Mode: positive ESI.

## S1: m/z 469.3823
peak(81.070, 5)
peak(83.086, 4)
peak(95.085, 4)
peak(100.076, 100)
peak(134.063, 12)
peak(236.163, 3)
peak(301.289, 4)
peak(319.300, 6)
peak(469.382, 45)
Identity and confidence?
Ranked ion formulas (unconfirmed): C27H53N2O2S+ (88% of fragment height). Top candidate: [M+H]+ of C27H52N2O2S. Under C27H53N2O2S+: fragment formulas: 319.300 C22H39O+, 134.063 C5H12NOS+, 100.076 C5H10NO+, 95.085 C7H11+, 81.070 C6H9+. tR 10.2 min.

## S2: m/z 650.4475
peak(76.087, 4)
peak(85.101, 23) = C6H13+
peak(87.044, 15) = C4H7O2+
peak(89.060, 100) = C4H9O2+
peak(109.029, 9) = C6H5O2+
peak(109.065, 6) = C7H9O+
peak(112.093, 4)
peak(125.939, 4)
peak(131.070, 5) = C6H11O3+
peak(133.086, 73) = C6H13O3+
peak(136.084, 3)
peak(137.060, 46) = C8H9O2+
peak(137.866, 5)
peak(142.178, 4)
peak(151.075, 6) = C9H11O2+
peak(157.086, 4)
peak(163.075, 17) = C10H11O2+
peak(165.091, 6) = C10H13O2+
peak(177.112, 20) = C8H17O4+
peak(181.085, 19) = C10H13O3+
peak(184.074, 10)
peak(217.044, 5)
peak(225.113, 11) = C12H17O4+
peak(263.201, 6) = C17H27O2+
peak(269.138, 7) = C14H21O5+
peak(307.228, 27) = C19H31O3+
peak(351.254, 7) = C21H35O4+
peak(633.417, 11)
peak(634.831, 4)
Identity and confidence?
Tentatively CCCCCCCCOc1ccc(COCCOCCOCCOCCOCCOCCOCCOCCOCCO)cc1 or a related isomer (C33H60O11, [M+NH4]+). tR 10.4 min.

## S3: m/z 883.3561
peak(82.949, 3)
peak(106.990, 3)
peak(195.063, 57) = C8H12NaO4+
peak(275.181, 4)
peak(281.100, 100) = C12H18NaO6+
peak(367.135, 46) = C16H24NaO8+
peak(429.935, 3)
peak(453.175, 24)
peak(539.210, 15) = C24H36NaO12+
peak(625.246, 7) = C28H42NaO14+
peak(797.310, 4)
peak(883.359, 87) = C40H60NaO20+ precursor
What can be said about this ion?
C40H60NaO20+; most likely C40H60O20 as [M+Na]+. No structure assigned. Class: Carboxylic acids and derivatives. tR 10.5 min.
Structure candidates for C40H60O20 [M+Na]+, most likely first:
- CC1CC(=O)OC(C)CC(=O)OC(C)CC(=O)OC(C)CC(=O)OC(C)CC(=O)OC(C)CC(=O)OC(C)CC(=O)OC(C)CC(=O)OC(C)CC(=O)OC(C)CC(=O)O1 (in silico) 17%
- none of these 83%

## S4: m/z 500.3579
peak(83.086, 10) = C6H11+
peak(85.101, 6) = C6H13+
peak(87.044, 54) = C4H7O2+
peak(89.060, 100)
peak(91.054, 4)
peak(93.070, 5) = C7H9+
peak(101.071, 11)
peak(107.070, 4) = C4H11O3+
peak(109.101, 4) = C8H13+
peak(121.065, 36) = C8H9O+
peak(125.133, 11) = C9H17+
peak(131.070, 8) = C6H11O3+
peak(133.065, 13) = C9H9O+
peak(133.086, 70)
peak(135.081, 4)
peak(147.080, 34) = C10H11O+
peak(149.096, 5) = C10H13O+
peak(161.096, 10) = C11H13O+
peak(163.112, 4)
peak(165.091, 28) = C10H13O2+
peak(167.108, 4)
peak(173.097, 6) = C12H13O+
peak(175.112, 10) = C12H15O+
peak(177.112, 20)
peak(205.122, 4)
peak(209.117, 11) = C12H17O3+
peak(245.190, 24) = C17H25O+
peak(247.206, 7) = C17H27O+
peak(271.154, 5) = C14H23O5+
peak(271.207, 5) = C19H27O+
peak(289.216, 51)
peak(291.231, 6) = C19H31O2+
peak(333.243, 6)
peak(359.206, 32) = C18H31O7+ loss of C9H19N
peak(483.333, 36) = C27H47O7+ loss of NH3
peak(500.357, 4) = C27H50NO7+ precursor
Identity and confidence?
Tentatively CCCCCCCCCc1ccc(OCCOCCOCCOCCOCCCC(=O)O)cc1 or a related isomer (C27H46O7, [M+NH4]+). tR 10.5 min.

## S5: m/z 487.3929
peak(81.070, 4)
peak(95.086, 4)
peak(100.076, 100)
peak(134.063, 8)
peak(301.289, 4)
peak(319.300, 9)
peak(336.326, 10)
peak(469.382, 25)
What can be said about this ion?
Losses from the precursor: H2O to 469.382. Ranked ion formulas (unconfirmed): C27H55N2O3S+ (95% of fragment height). Top candidate: [M+H]+ of C27H54N2O3S. Under C27H55N2O3S+: fragment formulas: 469.382 C27H53N2O2S+, 336.326 C22H42NO+, 319.300 C22H39O+, 134.063 C5H12NOS+, 100.076 C5H10NO+, 95.086 C7H11+. tR 11.2 min.

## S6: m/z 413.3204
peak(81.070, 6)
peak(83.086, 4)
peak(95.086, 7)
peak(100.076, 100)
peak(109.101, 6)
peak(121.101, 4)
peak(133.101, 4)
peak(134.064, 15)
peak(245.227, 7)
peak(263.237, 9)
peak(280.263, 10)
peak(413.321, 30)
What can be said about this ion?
Low-mass fragments fit 109.101 C8H13+, 100.076 C5H10NO+, 95.086 C7H11+, 81.070 C6H9+. tR 11.4 min.

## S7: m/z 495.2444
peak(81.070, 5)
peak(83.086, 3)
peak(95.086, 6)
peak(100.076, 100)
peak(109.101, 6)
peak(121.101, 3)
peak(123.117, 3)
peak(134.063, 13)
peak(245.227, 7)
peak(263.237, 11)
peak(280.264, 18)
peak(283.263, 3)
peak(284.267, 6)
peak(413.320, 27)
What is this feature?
Low-mass fragments fit 109.101 C8H13+, 100.076 C5H10NO+, 95.086 C7H11+, 81.070 C6H9+. tR 11.4 min.

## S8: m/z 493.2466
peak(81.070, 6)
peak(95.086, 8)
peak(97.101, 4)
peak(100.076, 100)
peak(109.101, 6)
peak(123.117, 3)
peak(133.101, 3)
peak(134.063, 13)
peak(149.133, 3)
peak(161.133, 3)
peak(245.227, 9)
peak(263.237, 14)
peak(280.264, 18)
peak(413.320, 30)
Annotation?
Low-mass fragments fit 109.101 C8H13+, 100.076 C5H10NO+, 95.086 C7H11+, 81.070 C6H9+. tR 11.4 min.

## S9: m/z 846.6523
peak(85.076, 7)
peak(93.037, 7)
peak(97.065, 5) = C6H9O+
peak(101.096, 13) = C6H13O+
peak(115.075, 6) = C6H11O2+
peak(115.112, 71) = C7H15O+
peak(117.091, 34) = C6H13O2+
peak(147.117, 6) = C11H15+
peak(157.122, 6) = C9H17O2+
peak(169.922, 5)
peak(173.154, 100) = C10H21O2+
peak(231.196, 7) = C13H27O3+
peak(295.046, 7)
peak(322.754, 6)
peak(338.137, 5)
peak(447.348, 6) = C28H47O4+
peak(522.157, 6)
Best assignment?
C43H92NO14+; most likely C43H88O14 as [M+NH4]+. No structure assigned. Class: Organooxygen compounds. tR 11.5 min.
Structure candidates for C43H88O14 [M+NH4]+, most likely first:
- CCCCOCC(C)OCC(C)OCC(C)OCC(C)OCC(C)OCC(C)OCC(C)OCC(C)OCC(C)OCC(C)OCC(C)OCC(C)OCC(C)O (in silico) 17%
- CCCCOC(C)COC(C)COC(C)COC(C)COC(C)COC(C)COC(C)COC(C)COC(C)COC(C)COC(C)COC(C)COC(C)CO 9%
- none of these 74%

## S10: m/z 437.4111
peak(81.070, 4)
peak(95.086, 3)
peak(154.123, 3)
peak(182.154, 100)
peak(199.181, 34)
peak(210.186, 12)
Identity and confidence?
Ranked ion formulas (unconfirmed): C27H53N2O2+ (97% of fragment height). Top candidate: [M+H]+ of C27H52N2O2. Under C27H53N2O2+: fragment formulas: 210.186 C13H24NO+, 199.181 C11H23N2O+, 182.154 C11H20NO+, 81.070 C6H9+. tR 11.6 min.

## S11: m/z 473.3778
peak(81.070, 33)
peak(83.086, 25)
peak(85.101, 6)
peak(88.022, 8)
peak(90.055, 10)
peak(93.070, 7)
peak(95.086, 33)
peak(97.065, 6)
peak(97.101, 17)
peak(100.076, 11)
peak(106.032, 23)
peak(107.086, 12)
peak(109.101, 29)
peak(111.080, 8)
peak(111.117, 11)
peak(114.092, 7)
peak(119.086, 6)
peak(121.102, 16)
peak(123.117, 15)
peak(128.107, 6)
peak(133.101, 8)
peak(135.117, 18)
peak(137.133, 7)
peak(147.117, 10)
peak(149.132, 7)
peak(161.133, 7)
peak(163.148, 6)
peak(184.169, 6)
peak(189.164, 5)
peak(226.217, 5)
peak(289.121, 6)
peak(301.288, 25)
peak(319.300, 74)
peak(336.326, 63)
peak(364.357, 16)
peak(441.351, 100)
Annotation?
Losses from the precursor: CH4O to 441.351. Low-mass fragments fit 163.148 C12H19+, 161.133 C12H17+, 149.132 C11H17+, 147.117 C11H15+, 137.133 C10H17+, 135.117 C10H15+, 133.101 C10H13+, 128.107 C7H14NO+, 123.117 C9H15+, 121.102 C9H13+, 119.086 C9H11+, 114.092 C6H12NO+, 111.117 C8H15+, 111.080 C7H11O+, 109.101 C8H13+, 107.086 C8H11+, 100.076 C5H10NO+, 97.101 C7H13+, 97.065 C6H9O+, 95.086 C7H11+, 93.070 C7H9+, 90.055 C3H8NO2+, 85.101 C6H13+, 83.086 C6H11+, 81.070 C6H9+. tR 11.6 min.

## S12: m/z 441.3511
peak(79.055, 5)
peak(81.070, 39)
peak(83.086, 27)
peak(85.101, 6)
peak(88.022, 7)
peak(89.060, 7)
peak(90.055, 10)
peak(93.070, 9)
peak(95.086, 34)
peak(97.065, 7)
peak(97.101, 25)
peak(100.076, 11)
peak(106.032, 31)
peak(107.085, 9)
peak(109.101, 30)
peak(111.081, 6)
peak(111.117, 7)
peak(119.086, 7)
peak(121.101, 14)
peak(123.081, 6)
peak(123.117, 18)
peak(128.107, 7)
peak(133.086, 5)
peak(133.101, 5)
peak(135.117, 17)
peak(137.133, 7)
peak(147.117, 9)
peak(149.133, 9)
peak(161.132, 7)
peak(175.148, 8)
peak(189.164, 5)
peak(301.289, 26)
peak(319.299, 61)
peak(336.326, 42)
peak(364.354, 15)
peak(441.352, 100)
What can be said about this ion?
Low-mass fragments fit 161.132 C12H17+, 149.133 C11H17+, 147.117 C11H15+, 137.133 C10H17+, 135.117 C10H15+, 133.101 C10H13+, 133.086 C6H13O3+, 128.107 C7H14NO+, 123.117 C9H15+, 123.081 C8H11O+, 121.101 C9H13+, 119.086 C9H11+, 111.117 C8H15+, 111.081 C7H11O+, 109.101 C8H13+, 107.085 C8H11+, 100.076 C5H10NO+, 97.101 C7H13+, 97.065 C6H9O+, 95.086 C7H11+, 93.070 C7H9+, 90.055 C3H8NO2+, 89.060 C4H9O2+, 85.101 C6H13+, 83.086 C6H11+, 81.070 C6H9+, 79.055 C6H7+. Ranked ion formulas (unconfirmed): C25H49N2O2S+ (96% of fragment height). tR 11.9 min.

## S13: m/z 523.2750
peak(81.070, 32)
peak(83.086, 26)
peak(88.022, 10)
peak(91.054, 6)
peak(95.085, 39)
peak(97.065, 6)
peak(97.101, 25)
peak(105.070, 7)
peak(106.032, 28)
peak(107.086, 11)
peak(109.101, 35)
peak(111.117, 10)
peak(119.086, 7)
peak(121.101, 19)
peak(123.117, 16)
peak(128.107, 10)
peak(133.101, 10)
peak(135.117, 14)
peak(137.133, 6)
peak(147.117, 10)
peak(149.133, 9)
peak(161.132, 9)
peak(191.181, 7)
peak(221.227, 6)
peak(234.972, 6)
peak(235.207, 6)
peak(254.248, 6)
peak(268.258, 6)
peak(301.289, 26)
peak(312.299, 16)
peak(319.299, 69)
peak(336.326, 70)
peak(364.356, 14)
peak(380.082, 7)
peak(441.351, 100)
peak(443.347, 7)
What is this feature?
Low-mass fragments fit 161.132 C12H17+, 149.133 C11H17+, 147.117 C11H15+, 137.133 C10H17+, 135.117 C10H15+, 133.101 C10H13+, 128.107 C7H14NO+, 123.117 C9H15+, 121.101 C9H13+, 119.086 C9H11+, 111.117 C8H15+, 109.101 C8H13+, 107.086 C8H11+, 105.070 C8H9+, 97.101 C7H13+, 97.065 C6H9O+, 95.085 C7H11+, 91.054 C7H7+, 83.086 C6H11+, 81.070 C6H9+. tR 11.9 min.

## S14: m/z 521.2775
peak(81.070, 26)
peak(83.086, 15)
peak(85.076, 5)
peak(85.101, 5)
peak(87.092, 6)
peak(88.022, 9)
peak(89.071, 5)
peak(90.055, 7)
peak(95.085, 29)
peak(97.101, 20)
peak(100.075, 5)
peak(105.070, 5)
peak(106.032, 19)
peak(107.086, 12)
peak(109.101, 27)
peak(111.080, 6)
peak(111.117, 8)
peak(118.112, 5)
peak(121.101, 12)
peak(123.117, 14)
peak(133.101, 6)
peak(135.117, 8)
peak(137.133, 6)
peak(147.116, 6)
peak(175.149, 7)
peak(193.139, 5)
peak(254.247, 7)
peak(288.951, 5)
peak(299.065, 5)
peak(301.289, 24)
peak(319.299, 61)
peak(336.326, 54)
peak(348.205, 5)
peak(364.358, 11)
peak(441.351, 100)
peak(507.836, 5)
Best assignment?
Low-mass fragments fit 135.117 C10H15+, 133.101 C10H13+, 123.117 C9H15+, 121.101 C9H13+, 111.117 C8H15+, 111.080 C7H11O+, 109.101 C8H13+, 107.086 C8H11+, 105.070 C8H9+, 100.075 C5H10NO+, 97.101 C7H13+, 95.085 C7H11+, 90.055 C3H8NO2+, 87.092 C4H11N2+, 85.076 C4H9N2+, 83.086 C6H11+, 81.070 C6H9+. tR 11.9 min.

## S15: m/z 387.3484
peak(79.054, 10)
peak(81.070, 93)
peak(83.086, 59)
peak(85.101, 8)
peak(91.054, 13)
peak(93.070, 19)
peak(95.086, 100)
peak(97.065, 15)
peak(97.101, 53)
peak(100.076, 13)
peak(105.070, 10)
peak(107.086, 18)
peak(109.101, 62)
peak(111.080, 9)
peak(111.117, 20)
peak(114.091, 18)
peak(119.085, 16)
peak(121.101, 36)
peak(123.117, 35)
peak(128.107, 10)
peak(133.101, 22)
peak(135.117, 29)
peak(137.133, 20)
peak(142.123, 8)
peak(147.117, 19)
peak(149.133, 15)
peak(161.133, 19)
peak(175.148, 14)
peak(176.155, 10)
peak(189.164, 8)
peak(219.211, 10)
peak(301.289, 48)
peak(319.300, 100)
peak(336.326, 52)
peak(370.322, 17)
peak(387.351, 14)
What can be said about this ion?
Losses from the precursor: NH3 to 370.322. Low-mass fragments fit 161.133 C12H17+, 149.133 C11H17+, 147.117 C11H15+, 142.123 C8H16NO+, 137.133 C10H17+, 135.117 C10H15+, 133.101 C10H13+, 128.107 C7H14NO+, 123.117 C9H15+, 121.101 C9H13+, 119.085 C9H11+, 114.091 C6H12NO+, 111.117 C8H15+, 111.080 C7H11O+, 109.101 C8H13+, 107.086 C8H11+, 105.070 C8H9+, 100.076 C5H10NO+, 97.101 C7H13+, 97.065 C6H9O+, 95.086 C7H11+, 93.070 C7H9+, 91.054 C7H7+, 85.101 C6H13+, 83.086 C6H11+, 81.070 C6H9+, 79.054 C6H7+. tR 12.0 min.

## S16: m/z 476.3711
peak(220.131, 37) = C11H19NNaO2+
peak(238.141, 100) = C11H21NNaO3+
peak(476.375, 46) = C27H51NNaO4+ precursor
Which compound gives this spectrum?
Best ion formula, uncertain: C27H51NNaO4+. tR 12.0 min.

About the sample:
MS platform: Q Exactive
Study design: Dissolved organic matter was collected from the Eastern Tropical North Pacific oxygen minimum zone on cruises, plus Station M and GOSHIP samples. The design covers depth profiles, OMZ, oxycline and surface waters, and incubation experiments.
Run type: blank
Method: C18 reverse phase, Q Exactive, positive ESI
Project: Lab ETNP 2017 and 2018
Accession: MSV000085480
